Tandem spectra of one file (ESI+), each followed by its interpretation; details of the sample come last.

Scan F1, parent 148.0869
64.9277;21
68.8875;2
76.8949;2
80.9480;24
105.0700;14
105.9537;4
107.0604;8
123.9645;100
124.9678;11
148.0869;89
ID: Best ion formula, uncertain: C8H10N3+. Some main peaks are unassigned, so the spectrum may be mixed. tR 11.8 min.

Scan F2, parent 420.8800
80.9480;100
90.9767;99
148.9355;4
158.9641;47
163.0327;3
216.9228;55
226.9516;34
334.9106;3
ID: Reads as inorganic or metal-containing ion. tR 11.8 min.

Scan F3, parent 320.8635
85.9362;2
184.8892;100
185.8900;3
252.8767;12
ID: Reads as inorganic or metal-containing ion. tR 11.8 min.

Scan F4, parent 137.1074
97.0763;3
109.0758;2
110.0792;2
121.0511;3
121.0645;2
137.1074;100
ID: Likely formula C8H12N2 ([M+H]+, ion C8H13N2+). tR 11.8 min.

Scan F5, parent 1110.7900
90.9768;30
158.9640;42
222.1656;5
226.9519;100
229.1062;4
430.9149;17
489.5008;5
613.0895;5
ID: Likely salt cluster ion: C16H12O28F6Na15+. tR 11.9 min.

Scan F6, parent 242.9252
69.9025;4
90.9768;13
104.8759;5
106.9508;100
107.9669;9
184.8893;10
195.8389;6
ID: Reads as inorganic or metal-containing ion. tR 11.9 min.

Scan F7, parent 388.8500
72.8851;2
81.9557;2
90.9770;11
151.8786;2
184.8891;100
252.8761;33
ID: Reads as inorganic or metal-containing ion. tR 11.9 min.

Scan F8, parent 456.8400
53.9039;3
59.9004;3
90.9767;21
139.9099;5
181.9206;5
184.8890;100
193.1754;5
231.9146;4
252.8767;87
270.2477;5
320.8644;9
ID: Reads as inorganic or metal-containing ion. tR 11.9 min.

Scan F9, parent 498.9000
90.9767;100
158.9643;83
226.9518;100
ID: Likely salt cluster ion: C7H3O10F6Na6+. tR 11.9 min.

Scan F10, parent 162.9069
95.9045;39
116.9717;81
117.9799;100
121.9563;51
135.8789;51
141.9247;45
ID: Reads as inorganic or metal-containing ion. tR 11.9 min.

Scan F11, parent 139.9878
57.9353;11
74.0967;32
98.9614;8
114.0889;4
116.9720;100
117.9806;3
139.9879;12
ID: Reads as inorganic or metal-containing ion. This scan alone may not settle the call. tR 11.9 min.

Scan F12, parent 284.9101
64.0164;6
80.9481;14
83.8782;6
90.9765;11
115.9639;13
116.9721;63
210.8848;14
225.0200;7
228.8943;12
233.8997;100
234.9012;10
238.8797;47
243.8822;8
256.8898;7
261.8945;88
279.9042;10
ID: Reads as inorganic or metal-containing ion. tR 11.9 min.

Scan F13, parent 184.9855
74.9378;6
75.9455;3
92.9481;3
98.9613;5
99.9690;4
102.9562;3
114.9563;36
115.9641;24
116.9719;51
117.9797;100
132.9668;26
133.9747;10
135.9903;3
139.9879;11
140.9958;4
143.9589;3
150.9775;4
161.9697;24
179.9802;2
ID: Reads as inorganic or metal-containing ion. tR 11.9 min.

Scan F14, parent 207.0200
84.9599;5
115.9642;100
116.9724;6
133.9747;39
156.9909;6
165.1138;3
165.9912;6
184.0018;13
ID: Reads as inorganic or metal-containing ion. This scan alone may not settle the call. tR 11.9 min.

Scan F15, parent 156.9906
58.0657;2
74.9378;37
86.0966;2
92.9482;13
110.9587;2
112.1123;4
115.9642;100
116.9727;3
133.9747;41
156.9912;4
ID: Reads as inorganic or metal-containing ion. tR 11.9 min.

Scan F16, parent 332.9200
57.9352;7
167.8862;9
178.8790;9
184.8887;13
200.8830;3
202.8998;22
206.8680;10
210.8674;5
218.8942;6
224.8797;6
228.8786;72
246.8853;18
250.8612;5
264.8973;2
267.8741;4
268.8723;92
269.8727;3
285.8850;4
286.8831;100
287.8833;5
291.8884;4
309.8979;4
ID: Reads as inorganic or metal-containing ion. tR 11.9 min.

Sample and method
Organism or sample type: Homo sapiens
Instrument: Q Exactive
Preparation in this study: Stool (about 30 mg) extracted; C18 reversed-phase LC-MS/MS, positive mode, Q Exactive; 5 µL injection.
Run details: method: C18 reversed-phase, positive mode, Q Exactive; material: feces; clinical group: inflammatory bowel disease
Title: SEED - Hyperbaric
MassIVE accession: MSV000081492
